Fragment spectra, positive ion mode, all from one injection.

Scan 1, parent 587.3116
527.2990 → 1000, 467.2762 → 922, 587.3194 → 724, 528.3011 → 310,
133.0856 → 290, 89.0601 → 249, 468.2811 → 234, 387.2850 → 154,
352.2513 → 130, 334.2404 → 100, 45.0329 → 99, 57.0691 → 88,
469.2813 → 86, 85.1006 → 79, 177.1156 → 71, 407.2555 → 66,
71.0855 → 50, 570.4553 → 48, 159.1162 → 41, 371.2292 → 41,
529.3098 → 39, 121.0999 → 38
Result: Fragments with one fitting formula: 89.0601 C4H9O2+, 85.1006 C6H13+, 57.0691 C4H9+, 45.0329 C2H5O+. Possible markers: 89.0601 (polyethylene glycol unit). Eluted at 10.2 min.

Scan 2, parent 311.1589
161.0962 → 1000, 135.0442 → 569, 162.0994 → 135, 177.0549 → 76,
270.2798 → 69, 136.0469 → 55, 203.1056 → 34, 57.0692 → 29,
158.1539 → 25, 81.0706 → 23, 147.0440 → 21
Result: Ranked ion formulas (unconfirmed): C15H23N2O5+ (score 0.19, explains 83%). Eluted at 10.4 min.

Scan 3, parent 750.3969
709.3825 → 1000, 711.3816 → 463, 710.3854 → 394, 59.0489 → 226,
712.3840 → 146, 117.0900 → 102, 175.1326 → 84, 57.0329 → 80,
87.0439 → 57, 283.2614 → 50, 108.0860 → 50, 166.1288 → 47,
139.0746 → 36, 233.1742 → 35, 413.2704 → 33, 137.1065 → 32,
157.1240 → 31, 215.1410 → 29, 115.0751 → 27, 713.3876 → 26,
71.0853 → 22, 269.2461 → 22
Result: Fragments with one fitting formula: 87.0439 C4H7O2+, 59.0489 C3H7O+, 57.0329 C3H5O+. Ranked ion formulas (unconfirmed): C37H61NNaO13+ (score 0.10, explains 85%). Eluted at 12.7 min.

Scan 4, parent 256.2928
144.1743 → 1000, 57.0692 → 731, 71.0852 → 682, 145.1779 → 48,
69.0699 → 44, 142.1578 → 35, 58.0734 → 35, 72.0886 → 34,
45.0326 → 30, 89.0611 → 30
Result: No annotation. Eluted at 13.4 min.

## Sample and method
Organism: Taonia atomaria
Instrument: LCMS q-Tof
Preparation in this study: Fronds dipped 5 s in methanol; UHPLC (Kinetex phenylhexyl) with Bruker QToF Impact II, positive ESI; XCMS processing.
Study design: Surface metabolome of the brown alga Taonia atomaria was monitored monthly from February to July 2017 at five Mediterranean sites with different trace metal contamination. The study relates surface metabolite profiles to season, site, and environmental parameters such as temperature and copper.
Run details: extract: methanol, 5 s dip; material: algal surface extract
Data set: Taonia atomaria surface metabolome 2017 monitoring
